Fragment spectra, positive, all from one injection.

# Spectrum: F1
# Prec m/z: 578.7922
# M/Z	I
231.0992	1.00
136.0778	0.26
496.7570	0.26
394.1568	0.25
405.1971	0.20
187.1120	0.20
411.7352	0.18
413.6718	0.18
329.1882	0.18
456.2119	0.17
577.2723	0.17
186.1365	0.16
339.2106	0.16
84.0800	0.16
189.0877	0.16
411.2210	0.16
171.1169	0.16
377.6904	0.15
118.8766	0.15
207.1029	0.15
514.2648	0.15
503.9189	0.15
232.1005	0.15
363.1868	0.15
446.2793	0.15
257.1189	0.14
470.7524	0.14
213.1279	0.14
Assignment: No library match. Formula: undetermined. Low-mass fragments fit 171.1169 C13H15+, 84.0800 C5H10N+. Elutes at 3.2 min.

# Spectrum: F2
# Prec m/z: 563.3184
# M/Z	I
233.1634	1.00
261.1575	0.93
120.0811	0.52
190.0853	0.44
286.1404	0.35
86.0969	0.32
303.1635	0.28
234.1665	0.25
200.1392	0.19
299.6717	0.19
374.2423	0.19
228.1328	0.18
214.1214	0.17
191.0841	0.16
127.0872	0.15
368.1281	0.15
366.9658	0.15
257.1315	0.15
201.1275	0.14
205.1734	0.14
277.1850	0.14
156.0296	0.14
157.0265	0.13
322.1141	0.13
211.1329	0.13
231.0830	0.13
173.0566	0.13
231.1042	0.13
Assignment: Ion formula probably C27H43N6O7+. Elutes at 3.6 min.
Annotated peaks: 374.2423: C21H32N3O3+ (loss of C6H11N3O4); 322.1141: C13H16N5O5+; 286.1404: C12H20N3O5+; 277.1850: C11H25N4O4+; 257.1315: C20H17+; 233.1634: C14H21N2O+; 231.0830: C6H11N6O4+; 228.1328: C10H18N3O3+; 214.1214: C14H16NO+; 211.1329: C12H19O3+; 201.1275: C14H17O+; 200.1392: C9H18N3O2+; 191.0841: C15H11+; 190.0853: C11H12NO2+; 127.0872: C6H11N2O+; 120.0811: C8H10N+; 86.0969: C5H12N+

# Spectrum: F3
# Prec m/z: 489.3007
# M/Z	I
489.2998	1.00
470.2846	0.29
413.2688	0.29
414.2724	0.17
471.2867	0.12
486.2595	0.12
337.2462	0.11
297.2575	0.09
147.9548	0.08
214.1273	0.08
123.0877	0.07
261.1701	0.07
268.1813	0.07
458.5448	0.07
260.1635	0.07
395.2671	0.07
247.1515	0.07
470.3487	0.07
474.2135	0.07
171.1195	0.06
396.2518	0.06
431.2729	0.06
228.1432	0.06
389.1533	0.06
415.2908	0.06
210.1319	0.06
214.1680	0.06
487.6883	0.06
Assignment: Ion formula probably C26H43NNaO6+. What was isolated is the M+1 isotope of that ion. Elutes at 5.1 min.

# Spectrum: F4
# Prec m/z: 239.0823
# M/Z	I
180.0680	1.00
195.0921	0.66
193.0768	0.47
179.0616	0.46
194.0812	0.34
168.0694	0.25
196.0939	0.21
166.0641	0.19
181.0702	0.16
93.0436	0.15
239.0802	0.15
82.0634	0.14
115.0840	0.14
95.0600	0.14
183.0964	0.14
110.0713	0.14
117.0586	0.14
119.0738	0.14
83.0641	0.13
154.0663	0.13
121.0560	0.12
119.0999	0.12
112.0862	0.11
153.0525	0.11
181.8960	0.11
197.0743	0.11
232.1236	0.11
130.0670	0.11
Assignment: Likely formula C14H10N2O2 ([M+H]+, ion C14H11N2O2+). Elutes at 2.8 min.

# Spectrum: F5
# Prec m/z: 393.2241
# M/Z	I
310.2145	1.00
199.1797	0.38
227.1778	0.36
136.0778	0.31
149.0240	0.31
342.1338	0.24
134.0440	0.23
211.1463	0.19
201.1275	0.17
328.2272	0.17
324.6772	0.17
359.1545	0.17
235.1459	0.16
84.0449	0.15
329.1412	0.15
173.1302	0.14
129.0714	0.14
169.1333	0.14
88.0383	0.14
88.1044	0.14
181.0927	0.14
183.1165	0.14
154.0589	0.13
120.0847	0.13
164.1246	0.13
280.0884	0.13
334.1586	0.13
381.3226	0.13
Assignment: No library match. Formula: undetermined. Low-mass fragments fit 88.0383 C3H6NO2+, 84.0449 C4H6NO+. Elutes at 3.5 min.

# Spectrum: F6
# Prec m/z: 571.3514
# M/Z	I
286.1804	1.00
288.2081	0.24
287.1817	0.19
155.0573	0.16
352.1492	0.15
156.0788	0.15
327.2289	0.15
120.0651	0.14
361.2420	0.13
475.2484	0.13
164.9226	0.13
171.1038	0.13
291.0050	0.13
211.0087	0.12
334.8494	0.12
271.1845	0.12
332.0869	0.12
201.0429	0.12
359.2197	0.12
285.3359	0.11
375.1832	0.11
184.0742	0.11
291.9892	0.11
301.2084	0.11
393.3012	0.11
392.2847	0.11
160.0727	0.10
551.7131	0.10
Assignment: Possibly a dimer of the ion at 286.1804. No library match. Formula: undetermined. Low-mass fragments fit 120.0651 C4H10NO3+. Elutes at 6.1 min.

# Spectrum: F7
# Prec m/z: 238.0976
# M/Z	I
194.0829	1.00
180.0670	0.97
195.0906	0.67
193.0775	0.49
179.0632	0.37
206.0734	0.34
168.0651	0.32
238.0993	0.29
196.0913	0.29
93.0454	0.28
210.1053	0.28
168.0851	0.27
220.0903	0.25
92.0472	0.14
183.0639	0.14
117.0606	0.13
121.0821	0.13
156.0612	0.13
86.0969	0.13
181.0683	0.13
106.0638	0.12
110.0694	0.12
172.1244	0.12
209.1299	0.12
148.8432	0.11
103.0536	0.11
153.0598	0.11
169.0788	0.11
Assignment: Likely formula C14H11N3O ([M+H]+, ion C14H12N3O+). Elutes at 2.6 min.

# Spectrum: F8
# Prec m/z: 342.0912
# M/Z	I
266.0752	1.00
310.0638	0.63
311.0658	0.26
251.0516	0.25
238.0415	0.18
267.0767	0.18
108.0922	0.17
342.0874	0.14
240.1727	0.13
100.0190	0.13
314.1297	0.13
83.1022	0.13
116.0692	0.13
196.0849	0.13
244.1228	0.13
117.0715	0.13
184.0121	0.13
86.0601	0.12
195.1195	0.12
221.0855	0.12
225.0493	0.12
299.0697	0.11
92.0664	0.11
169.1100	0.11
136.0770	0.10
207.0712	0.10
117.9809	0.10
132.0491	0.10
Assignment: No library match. Formula: undetermined. Neutral losses: CH4O to 310.0638. Low-mass fragments fit 116.0692 C5H10NO2+, 86.0601 C4H8NO+. Elutes at 3.3 min.

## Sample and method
Sample origin: Pseudomonas aeruginosa
Mass spectrometer: maXis
Treatment: no bicarbonate (control)
Strain: PACF09
Title: Bicarbonate and Pseudomonas 3D
Keywords: 3D Microbial culture
